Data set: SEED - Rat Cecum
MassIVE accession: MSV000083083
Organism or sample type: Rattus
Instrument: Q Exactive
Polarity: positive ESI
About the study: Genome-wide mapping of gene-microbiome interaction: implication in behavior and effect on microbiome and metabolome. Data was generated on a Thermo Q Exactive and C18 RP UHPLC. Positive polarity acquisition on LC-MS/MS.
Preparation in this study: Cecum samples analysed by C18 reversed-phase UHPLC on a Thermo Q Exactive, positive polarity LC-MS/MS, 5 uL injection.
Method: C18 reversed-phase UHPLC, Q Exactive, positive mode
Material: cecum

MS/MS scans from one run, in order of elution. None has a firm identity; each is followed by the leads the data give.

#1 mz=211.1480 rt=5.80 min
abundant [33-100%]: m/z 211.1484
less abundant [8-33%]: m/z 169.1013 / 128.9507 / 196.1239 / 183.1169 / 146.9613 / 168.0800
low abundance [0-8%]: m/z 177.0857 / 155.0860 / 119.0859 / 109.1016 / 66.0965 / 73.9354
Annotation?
The ion is C16H19+. A better scan would help confirm this.
Peak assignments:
  109.1016 C8H13+ (C8H6 lost)
  119.0859 C9H11+ (C7H8 lost)
  155.0860 C12H11+ (C4H8 lost)
  169.1013 C13H13+ (C3H6 lost)
  183.1169 C14H15+ (C2H4 lost)
  196.1239 C15H16+•
  211.1484 C16H19+ (precursor)

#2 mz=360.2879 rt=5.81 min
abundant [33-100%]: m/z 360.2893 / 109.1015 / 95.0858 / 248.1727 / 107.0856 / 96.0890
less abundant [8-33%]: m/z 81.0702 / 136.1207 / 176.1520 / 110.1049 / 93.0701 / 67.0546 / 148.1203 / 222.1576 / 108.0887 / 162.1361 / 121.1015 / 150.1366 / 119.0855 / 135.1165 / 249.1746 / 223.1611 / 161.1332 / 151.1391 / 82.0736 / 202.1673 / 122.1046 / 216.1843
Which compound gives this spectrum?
Ion formula probably C23H38NO2+. A better scan would help confirm this.

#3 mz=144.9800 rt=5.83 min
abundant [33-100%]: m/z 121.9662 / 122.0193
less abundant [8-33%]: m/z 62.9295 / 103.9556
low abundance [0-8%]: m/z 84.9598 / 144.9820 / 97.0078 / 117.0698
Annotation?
Likely inorganic or metal-containing ion.

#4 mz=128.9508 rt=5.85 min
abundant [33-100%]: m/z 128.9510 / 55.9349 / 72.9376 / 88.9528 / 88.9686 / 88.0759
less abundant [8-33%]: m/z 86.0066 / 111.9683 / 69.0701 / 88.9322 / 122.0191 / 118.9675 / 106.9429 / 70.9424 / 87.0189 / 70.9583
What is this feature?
Likely inorganic or metal-containing ion.

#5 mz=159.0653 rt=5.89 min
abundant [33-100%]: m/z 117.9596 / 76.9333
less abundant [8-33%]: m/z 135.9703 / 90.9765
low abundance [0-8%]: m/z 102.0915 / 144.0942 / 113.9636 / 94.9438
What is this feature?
Likely inorganic or metal-containing ion.

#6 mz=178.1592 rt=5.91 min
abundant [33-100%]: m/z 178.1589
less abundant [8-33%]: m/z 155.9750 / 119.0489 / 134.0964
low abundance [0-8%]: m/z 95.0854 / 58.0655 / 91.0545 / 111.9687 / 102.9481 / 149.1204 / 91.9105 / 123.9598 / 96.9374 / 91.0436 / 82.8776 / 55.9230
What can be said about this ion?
Ion formula probably C12H20N+.

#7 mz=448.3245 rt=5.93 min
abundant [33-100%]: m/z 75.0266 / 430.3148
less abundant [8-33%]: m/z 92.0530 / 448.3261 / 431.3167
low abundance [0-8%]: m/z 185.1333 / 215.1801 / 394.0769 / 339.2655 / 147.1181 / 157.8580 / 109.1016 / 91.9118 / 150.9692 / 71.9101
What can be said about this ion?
Ion formula probably C27H46NO2S+.
Peak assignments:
  75.0266 C3H7S+
  92.0530 C3H10NS+
  109.1016 C8H13+
  185.1333 C14H17+
  215.1801 C16H23+
  430.3148 C27H44NOS+ (H2O lost)
  448.3261 C27H46NO2S+ (precursor)
Structure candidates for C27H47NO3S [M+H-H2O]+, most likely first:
  CSCCNC(=O)CCC(C)C1CCC2C3C(O)CC4CC(O)CCC4(C)C3CCC12C (41%)
  CSCCNC(=O)CCC(C)C1CCC2C3CCC4CC(O)CCC4(C)C3CC(O)C12C (5%)
  something else (54%)

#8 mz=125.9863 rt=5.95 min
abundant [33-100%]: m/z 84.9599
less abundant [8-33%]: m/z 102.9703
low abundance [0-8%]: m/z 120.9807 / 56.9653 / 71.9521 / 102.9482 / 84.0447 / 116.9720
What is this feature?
Probably not a sample metabolite as such: calcium adduct ion, CaC3H4NO2+.

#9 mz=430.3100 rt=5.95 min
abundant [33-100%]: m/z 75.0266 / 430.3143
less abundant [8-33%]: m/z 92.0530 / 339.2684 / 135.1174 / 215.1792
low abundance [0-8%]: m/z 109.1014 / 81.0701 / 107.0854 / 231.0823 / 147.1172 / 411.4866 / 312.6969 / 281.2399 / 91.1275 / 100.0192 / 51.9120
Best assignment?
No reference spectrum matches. Ranked ion formulas (unconfirmed): C22H44N3O3S+ (score 0.11, explains 67%). Low-mass fragments fit 147.1172 C11H15+, 135.1174 C10H15+, 109.1014 C8H13+, 107.0854 C8H11+, 81.0701 C6H9+.

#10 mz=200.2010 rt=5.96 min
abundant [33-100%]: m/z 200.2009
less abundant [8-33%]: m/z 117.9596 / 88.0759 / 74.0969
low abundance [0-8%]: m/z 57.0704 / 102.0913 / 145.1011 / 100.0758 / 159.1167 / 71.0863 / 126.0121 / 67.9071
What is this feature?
Likely formula C12H25NO ([M+H]+, ion C12H26NO+).
Peak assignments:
  57.0704 C4H9+ (C8H17NO lost)
  71.0863 C5H11+ (C7H15NO lost)
  74.0969 C4H12N+ (C8H14O lost)
  88.0759 C4H10NO+ (C8H16 lost)
  100.0758 C5H10NO+ (C7H16 lost)
  102.0913 C5H12NO+ (C7H14 lost)
  200.2009 C12H26NO+ (precursor)
Structure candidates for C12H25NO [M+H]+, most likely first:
  N,N-diethyloctanamide, CCCCCCCC(=O)N(CC)CC (9%)
  Dodecanamide, CCCCCCCCCCCC(N)=O (7%)
  something else (84%)

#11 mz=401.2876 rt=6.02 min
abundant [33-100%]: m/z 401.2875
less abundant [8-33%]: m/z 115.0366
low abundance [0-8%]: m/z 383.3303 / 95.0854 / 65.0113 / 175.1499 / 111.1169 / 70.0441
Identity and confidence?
Likely formula C20H42O6 ([M+Na]+, ion C20H42NaO6+).
Peak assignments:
  115.0366 C3H8NaO3+
  401.2875 C20H42NaO6+ (precursor)

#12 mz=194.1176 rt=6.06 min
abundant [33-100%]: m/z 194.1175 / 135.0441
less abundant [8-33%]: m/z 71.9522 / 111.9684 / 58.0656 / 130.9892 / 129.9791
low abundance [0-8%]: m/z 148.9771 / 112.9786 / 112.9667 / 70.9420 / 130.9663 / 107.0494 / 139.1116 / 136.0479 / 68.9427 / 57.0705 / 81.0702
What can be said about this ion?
Likely formula C11H16NO2 ([M]+, ion C11H16NO2+).

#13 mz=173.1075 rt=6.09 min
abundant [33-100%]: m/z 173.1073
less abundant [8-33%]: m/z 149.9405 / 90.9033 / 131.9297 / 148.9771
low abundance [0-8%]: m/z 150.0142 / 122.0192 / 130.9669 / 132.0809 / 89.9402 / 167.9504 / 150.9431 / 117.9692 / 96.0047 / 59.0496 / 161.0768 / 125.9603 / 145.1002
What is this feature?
Likely inorganic or metal-containing ion.

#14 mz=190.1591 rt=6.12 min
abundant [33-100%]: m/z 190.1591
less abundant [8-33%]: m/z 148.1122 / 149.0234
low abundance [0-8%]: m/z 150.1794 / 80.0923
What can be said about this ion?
Ion formula probably C13H20N+.
Peak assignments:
  148.1122 C10H14N+ (C3H6 lost)
  190.1591 C13H20N+ (precursor)

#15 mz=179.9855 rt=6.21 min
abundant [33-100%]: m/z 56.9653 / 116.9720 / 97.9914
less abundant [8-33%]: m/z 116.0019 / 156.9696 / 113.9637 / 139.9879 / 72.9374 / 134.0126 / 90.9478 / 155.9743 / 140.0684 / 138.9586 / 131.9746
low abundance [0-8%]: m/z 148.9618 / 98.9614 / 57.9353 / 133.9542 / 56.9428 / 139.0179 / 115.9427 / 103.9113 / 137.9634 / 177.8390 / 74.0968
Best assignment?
Likely inorganic or metal-containing ion.

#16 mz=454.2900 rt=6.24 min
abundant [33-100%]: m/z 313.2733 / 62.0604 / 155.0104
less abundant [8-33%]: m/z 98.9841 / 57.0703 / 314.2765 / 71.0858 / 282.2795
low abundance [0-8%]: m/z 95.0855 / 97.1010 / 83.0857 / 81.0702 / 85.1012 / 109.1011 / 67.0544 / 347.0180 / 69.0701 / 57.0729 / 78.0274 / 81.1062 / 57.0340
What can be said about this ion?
Tentatively the lipid LPE 16:0 (C21H44NO7P, [M+H]+).
Peak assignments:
  57.0703 C4H9+
  62.0604 C2H8NO+
  71.0858 C5H11+
  81.0702 C6H9+
  83.0857 C6H11+
  95.0855 C7H11+
  97.1010 C7H13+
  98.9841 H4O4P+
  155.0104 C3H8O5P+
  282.2795 C18H36NO+ (C3H9O6P lost)
  313.2733 C19H37O3+ (C2H8NO4P lost)

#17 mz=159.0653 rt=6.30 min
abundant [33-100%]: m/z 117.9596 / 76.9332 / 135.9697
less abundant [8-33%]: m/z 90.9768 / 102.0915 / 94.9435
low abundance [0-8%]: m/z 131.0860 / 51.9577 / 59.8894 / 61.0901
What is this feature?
Likely inorganic or metal-containing ion. A better scan would help confirm this.

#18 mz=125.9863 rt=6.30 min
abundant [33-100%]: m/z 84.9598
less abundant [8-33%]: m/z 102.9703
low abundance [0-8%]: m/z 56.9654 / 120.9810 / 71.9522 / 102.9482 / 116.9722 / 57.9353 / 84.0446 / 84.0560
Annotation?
Probably not a sample metabolite as such: calcium adduct ion, CaC3H4NO2+.

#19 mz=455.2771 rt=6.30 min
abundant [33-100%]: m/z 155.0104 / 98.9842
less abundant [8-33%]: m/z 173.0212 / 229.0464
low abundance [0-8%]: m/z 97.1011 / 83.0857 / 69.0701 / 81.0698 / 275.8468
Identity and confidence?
Tentatively the lipid LPG O-15:1 (C21H43O8P, [M+H]+).
Peak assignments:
  83.0857 C6H11+
  97.1011 C7H13+
  98.9842 H4O4P+
  155.0104 C3H8O5P+
  173.0212 C3H10O6P+
  229.0464 C6H14O7P+
